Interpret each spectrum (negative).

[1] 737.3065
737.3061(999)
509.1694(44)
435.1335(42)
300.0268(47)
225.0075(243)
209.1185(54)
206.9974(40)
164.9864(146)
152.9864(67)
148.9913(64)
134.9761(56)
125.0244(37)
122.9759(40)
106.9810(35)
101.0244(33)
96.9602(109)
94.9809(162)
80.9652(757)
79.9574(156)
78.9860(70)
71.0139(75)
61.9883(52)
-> Best ion formula, uncertain: C33H53O16S-. Confidence 0.77. CE 27.5.
Peak assignments: m/z 737.3061 C33H53O16S- (precursor); m/z 509.1694 C21H33O12S-; m/z 435.1335 C18H27O10S-; m/z 225.0075 C6H9O7S-; m/z 209.1185 C12H17O3-; m/z 206.9974 C6H7O6S-; m/z 164.9864 C4H5O5S-; m/z 152.9864 C3H5O5S-; m/z 148.9913 C4H5O4S-; m/z 134.9761 C3H3O4S-; m/z 125.0244 C6H5O3-; m/z 122.9759 C2H3O4S-; m/z 106.9810 C2H3O3S-; m/z 101.0244 C4H5O3-; m/z 96.9602 HO4S-; m/z 94.9809 CH3O3S-; m/z 80.9652 HO3S-; m/z 78.9860 CH3O2S-; m/z 71.0139 C3H3O2-

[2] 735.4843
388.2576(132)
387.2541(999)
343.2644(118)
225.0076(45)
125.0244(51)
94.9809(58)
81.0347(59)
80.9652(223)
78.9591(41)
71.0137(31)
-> Low-mass fragments fit 125.0244 C6H5O3-, 81.0347 C5H5O-. No confident formula. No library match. CE 27.5.

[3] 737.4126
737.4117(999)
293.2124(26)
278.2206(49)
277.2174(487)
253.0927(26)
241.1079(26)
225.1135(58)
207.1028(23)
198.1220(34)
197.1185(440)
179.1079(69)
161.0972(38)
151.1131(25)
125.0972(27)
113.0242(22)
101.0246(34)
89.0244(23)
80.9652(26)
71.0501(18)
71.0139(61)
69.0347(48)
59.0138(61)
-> Likely formula C39H62O13 ([M-H]-, ion C39H61O13-). Confidence 0.76. CE 27.5.
Peak assignments: m/z 737.4117 C39H61O13- (precursor); m/z 293.2124 C18H29O3-; m/z 277.2174 C18H29O2-; m/z 253.0927 C9H17O8-; m/z 241.1079 C12H17O5-; m/z 225.1135 C12H17O4-; m/z 207.1028 C12H15O3-; m/z 197.1185 C11H17O3-; m/z 179.1079 C11H15O2-; m/z 161.0972 C11H13O-; m/z 151.1131 C10H15O-; m/z 125.0972 C8H13O-; m/z 113.0242 C5H5O3-; m/z 101.0246 C4H5O3-; m/z 89.0244 C3H5O3-; m/z 71.0139 C3H3O2-; m/z 69.0347 C4H5O-; m/z 59.0138 C2H3O2-

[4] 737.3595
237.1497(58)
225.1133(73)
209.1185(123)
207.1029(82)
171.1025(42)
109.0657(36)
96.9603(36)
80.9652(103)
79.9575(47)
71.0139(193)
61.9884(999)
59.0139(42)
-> Low-mass fragments fit 71.0139 C3H3O2-. Candidate ion formulas, none certain: C39H53N4O8S- 0.09. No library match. CE 27.5.

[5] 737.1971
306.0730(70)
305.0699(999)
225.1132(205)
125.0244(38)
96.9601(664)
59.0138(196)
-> Low-mass fragments fit 59.0138 C2H3O2-. Candidate ion formulas, none certain: C30H41O19S- 0.11. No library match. CE 27.5.

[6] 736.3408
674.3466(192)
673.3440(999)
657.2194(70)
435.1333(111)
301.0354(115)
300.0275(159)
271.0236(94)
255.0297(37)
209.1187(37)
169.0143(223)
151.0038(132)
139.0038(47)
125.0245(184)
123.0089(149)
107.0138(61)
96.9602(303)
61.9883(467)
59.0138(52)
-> Low-mass fragments fit 169.0143 C7H5O5-, 125.0245 C6H5O3-, 59.0138 C2H3O2-. No confident formula. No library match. CE 27.5.

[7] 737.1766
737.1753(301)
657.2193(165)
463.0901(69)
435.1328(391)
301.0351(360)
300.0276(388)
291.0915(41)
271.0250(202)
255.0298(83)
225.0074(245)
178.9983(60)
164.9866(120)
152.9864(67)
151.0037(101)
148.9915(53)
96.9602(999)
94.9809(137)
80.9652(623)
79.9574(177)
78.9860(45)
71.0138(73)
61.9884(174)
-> Neutral losses: SO3 to 657.2193. Low-mass fragments fit 71.0138 C3H3O2-. No confident formula. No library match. CE 27.5.

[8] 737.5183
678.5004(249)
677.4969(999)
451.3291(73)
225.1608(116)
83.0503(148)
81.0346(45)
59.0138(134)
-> Neutral losses: C2H4O2 to 677.4969. Low-mass fragments fit 83.0503 C5H7O-, 59.0138 C2H3O2-. No confident formula. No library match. CE 27.5.

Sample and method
Study organism: Syzygium hancei
Acquired on: Q Exactive
Title: Reference metabolome of Syzygium hancei, several tissues, redundant spectra removed
